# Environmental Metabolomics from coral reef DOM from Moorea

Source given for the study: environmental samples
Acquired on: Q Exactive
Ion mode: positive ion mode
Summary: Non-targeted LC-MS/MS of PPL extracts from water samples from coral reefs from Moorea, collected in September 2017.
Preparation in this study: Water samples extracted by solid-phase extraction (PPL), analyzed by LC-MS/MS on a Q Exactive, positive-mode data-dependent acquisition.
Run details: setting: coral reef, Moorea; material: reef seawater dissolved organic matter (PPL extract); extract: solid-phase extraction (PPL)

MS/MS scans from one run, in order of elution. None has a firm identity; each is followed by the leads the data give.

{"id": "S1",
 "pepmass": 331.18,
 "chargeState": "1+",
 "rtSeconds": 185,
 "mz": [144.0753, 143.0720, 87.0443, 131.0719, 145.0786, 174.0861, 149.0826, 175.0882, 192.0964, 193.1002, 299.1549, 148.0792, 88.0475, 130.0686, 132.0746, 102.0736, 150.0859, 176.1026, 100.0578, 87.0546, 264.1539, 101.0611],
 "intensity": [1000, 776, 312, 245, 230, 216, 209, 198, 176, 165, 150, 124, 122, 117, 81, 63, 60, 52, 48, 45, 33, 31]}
Low-mass fragments fit 87.0443 C4H7O2+. Formula: undetermined. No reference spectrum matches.

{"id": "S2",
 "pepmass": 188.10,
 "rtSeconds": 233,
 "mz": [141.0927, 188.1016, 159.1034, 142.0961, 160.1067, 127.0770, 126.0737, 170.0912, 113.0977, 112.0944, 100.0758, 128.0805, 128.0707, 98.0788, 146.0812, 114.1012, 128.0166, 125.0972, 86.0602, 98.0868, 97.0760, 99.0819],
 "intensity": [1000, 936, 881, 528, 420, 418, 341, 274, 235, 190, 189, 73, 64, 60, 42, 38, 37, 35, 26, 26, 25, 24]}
Formula: undetermined. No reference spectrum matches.

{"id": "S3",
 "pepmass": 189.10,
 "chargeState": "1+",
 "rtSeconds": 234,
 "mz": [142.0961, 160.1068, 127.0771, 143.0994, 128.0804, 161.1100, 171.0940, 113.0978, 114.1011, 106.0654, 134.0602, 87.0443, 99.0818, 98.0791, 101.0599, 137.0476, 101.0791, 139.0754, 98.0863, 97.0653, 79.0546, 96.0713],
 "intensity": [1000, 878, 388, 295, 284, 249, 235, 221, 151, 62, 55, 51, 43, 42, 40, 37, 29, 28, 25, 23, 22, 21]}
Low-mass fragments fit 106.0654 C7H8N+. Formula: undetermined. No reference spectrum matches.

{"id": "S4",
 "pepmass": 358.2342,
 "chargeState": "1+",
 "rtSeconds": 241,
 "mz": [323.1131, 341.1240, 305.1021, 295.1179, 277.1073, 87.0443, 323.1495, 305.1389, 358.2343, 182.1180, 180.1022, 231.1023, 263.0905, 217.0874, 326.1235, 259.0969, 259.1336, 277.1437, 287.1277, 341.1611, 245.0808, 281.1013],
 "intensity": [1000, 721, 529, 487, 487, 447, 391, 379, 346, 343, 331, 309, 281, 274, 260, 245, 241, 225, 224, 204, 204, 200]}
Low-mass fragments fit 87.0443 C4H7O2+. Formula: undetermined. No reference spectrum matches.

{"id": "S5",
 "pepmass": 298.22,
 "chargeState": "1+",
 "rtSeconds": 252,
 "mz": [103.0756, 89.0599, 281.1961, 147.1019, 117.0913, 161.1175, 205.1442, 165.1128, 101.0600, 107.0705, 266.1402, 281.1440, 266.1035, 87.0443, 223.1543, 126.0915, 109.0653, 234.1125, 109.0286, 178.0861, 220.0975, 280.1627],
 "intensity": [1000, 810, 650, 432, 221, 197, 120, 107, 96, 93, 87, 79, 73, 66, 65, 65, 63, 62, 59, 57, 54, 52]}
Low-mass fragments fit 126.0915 C7H12NO+, 109.0653 C7H9O+, 89.0599 C4H9O2+, 87.0443 C4H7O2+. Formula: undetermined. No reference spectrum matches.

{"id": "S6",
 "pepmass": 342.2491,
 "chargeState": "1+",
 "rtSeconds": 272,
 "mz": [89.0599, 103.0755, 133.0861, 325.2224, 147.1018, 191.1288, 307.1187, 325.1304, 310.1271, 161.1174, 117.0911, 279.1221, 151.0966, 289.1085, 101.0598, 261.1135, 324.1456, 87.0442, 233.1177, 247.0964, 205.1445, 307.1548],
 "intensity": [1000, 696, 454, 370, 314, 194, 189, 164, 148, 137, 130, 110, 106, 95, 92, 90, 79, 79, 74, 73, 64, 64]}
Low-mass fragments fit 151.0966 C6H15O4+, 133.0861 C6H13O3+, 117.0911 C6H13O2+, 103.0755 C5H11O2+, 101.0598 C5H9O2+, 89.0599 C4H9O2+, 87.0442 C4H7O2+. Formula: undetermined. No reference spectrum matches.

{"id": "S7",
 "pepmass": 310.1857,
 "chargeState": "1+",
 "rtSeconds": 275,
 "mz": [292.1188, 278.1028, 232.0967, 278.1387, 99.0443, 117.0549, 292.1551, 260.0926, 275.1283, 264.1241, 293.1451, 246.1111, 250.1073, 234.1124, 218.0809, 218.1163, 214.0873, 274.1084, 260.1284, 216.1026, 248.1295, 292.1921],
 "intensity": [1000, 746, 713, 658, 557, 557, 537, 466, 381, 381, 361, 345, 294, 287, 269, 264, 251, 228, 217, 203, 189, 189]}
Low-mass fragments fit 117.0549 C5H9O3+, 99.0443 C5H7O2+. Formula: undetermined. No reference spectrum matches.

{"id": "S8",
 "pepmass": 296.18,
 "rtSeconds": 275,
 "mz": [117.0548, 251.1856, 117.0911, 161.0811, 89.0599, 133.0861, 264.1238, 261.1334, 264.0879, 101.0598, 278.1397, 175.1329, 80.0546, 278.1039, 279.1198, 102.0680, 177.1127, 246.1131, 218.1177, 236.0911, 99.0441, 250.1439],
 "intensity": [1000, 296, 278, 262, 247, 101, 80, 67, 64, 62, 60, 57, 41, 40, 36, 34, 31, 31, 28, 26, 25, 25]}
Low-mass fragments fit 161.0811 C7H13O4+, 133.0861 C6H13O3+, 117.0911 C6H13O2+, 117.0548 C5H9O3+, 101.0598 C5H9O2+, 89.0599 C4H9O2+. Formula: undetermined. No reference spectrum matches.

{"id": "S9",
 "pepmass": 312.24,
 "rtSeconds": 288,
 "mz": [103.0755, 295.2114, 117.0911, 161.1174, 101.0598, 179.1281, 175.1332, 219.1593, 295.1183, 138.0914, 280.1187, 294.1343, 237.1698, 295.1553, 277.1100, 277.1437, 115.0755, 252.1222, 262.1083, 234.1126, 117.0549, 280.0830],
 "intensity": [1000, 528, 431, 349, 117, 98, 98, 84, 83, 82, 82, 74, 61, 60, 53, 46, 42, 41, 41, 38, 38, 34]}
Low-mass fragments fit 103.0755 C5H11O2+, 101.0598 C5H9O2+. Formula: undetermined. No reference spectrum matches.

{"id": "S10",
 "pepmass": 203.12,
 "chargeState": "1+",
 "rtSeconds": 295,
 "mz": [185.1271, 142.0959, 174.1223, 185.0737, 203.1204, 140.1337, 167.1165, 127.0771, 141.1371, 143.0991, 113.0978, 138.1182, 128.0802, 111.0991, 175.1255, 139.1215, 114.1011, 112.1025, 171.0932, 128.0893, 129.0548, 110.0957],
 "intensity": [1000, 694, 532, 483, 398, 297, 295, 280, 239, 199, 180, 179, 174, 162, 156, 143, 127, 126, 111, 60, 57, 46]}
Formula: undetermined. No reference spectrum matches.

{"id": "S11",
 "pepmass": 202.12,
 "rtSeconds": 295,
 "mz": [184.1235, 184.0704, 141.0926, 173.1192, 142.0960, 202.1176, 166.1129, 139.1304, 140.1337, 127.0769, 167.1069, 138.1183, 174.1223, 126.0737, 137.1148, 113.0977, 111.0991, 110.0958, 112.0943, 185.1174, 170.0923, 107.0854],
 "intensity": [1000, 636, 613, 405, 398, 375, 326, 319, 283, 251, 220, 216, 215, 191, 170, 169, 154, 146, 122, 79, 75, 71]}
Low-mass fragments fit 170.0923 C7H12N3O2+, 107.0854 C8H11+. Formula: undetermined. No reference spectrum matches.

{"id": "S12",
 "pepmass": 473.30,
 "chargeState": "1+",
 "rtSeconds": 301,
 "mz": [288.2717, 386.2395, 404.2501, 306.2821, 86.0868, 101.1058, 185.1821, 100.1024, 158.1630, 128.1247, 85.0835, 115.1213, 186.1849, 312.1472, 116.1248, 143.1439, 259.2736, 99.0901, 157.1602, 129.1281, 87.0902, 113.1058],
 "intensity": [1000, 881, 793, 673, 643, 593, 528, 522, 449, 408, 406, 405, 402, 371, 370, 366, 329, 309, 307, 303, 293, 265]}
Low-mass fragments fit 129.1281 C8H17O+. Formula: undetermined. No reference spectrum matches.

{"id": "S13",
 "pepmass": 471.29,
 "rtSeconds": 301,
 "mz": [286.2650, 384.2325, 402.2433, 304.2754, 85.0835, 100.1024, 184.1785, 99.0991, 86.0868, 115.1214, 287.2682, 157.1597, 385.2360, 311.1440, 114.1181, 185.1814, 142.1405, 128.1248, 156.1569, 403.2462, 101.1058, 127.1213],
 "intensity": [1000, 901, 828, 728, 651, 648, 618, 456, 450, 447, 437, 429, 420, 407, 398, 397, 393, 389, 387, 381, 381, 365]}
Formula: undetermined. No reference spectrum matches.

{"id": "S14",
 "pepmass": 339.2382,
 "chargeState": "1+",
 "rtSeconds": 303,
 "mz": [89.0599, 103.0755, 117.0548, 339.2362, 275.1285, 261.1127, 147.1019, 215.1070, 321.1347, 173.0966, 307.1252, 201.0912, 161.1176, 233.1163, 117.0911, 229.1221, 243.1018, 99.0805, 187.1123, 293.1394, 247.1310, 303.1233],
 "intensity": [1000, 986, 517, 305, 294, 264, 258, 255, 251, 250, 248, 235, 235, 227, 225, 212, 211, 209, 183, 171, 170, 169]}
Low-mass fragments fit 161.1176 C8H17O3+, 147.1019 C7H15O3+, 117.0911 C6H13O2+, 117.0548 C5H9O3+, 103.0755 C5H11O2+, 99.0805 C6H11O+, 89.0599 C4H9O2+. Formula: undetermined. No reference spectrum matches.

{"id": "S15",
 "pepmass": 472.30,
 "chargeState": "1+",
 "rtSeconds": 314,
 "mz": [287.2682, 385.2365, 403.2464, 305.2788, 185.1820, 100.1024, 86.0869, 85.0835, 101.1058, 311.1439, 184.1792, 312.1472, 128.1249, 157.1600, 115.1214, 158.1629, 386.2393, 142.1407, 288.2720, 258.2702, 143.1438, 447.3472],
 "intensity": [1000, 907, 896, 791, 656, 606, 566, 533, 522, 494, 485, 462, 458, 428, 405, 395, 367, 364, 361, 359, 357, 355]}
Low-mass fragments fit 143.1438 C9H19O+. Formula: undetermined. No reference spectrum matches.

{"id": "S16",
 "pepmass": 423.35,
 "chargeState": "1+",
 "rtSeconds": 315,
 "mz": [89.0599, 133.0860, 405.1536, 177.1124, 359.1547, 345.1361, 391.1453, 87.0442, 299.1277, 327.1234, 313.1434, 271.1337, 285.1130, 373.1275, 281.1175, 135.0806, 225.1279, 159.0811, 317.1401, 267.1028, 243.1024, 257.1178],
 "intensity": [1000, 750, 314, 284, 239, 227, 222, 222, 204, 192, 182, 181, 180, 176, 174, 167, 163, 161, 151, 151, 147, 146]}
Low-mass fragments fit 135.0806 C9H11O+, 133.0860 C6H13O3+, 89.0599 C4H9O2+, 87.0442 C4H7O2+. Formula: undetermined. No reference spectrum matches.

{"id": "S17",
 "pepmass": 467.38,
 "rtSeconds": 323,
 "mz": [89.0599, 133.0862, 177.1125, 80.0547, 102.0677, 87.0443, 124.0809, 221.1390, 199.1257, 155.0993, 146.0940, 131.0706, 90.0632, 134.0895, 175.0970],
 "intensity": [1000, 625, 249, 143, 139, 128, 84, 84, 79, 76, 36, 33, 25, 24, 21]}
Low-mass fragments fit 133.0862 C6H13O3+, 89.0599 C4H9O2+, 87.0443 C4H7O2+. Formula: undetermined. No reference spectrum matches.

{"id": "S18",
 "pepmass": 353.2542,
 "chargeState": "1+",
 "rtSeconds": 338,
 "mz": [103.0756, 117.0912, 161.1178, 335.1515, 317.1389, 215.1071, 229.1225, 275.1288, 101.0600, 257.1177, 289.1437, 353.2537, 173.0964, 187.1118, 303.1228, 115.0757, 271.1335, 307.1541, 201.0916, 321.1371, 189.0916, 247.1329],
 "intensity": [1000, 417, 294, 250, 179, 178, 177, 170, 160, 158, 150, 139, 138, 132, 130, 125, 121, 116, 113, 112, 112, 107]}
Low-mass fragments fit 161.1178 C8H17O3+, 117.0912 C6H13O2+, 115.0757 C6H11O2+, 103.0756 C5H11O2+, 101.0600 C5H9O2+. Formula: undetermined. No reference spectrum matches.

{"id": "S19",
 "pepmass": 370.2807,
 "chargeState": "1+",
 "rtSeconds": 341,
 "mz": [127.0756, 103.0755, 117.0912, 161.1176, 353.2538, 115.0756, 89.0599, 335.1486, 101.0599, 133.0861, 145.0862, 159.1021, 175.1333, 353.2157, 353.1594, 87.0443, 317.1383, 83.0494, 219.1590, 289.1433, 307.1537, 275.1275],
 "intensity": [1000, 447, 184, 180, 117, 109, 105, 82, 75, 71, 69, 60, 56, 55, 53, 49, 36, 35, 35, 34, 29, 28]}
Low-mass fragments fit 161.1176 C8H17O3+, 159.1021 C8H15O3+, 145.0862 C7H13O3+, 133.0861 C6H13O3+, 127.0756 C7H11O2+, 117.0912 C6H13O2+, 115.0756 C6H11O2+, 103.0755 C5H11O2+, 101.0599 C5H9O2+, 89.0599 C4H9O2+. Formula: undetermined. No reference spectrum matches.

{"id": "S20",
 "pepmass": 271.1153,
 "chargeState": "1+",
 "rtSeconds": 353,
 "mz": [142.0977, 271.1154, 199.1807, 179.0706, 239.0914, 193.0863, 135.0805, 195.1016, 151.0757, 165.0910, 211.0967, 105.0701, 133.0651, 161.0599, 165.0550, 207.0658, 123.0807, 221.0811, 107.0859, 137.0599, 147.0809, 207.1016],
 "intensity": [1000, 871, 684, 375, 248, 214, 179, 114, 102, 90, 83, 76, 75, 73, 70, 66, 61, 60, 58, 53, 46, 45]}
Low-mass fragments fit 142.0977 C6H12N3O+, 135.0805 C9H11O+, 107.0859 C8H11+, 105.0701 C8H9+. Formula: undetermined. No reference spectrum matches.

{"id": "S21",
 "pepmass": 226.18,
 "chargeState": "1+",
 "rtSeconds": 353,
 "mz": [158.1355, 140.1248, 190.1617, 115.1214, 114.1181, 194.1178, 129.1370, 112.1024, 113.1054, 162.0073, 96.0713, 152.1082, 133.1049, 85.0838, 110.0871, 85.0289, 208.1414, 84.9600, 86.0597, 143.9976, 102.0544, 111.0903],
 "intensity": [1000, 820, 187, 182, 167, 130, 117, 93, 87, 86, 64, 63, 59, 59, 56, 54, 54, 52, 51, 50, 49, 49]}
Low-mass fragments fit 86.0597 C4H8NO+, 85.0289 C4H5O2+. Formula: undetermined. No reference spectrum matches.

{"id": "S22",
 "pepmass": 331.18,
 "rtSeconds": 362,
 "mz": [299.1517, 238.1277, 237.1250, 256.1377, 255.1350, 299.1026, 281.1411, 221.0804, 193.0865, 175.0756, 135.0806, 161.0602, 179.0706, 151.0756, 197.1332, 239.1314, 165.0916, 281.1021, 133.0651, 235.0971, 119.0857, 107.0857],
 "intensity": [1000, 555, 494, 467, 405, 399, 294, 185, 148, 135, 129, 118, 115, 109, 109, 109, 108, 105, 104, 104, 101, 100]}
Probably not a sample metabolite as such: calcium adduct ion, CaC16H30NO2Na+.
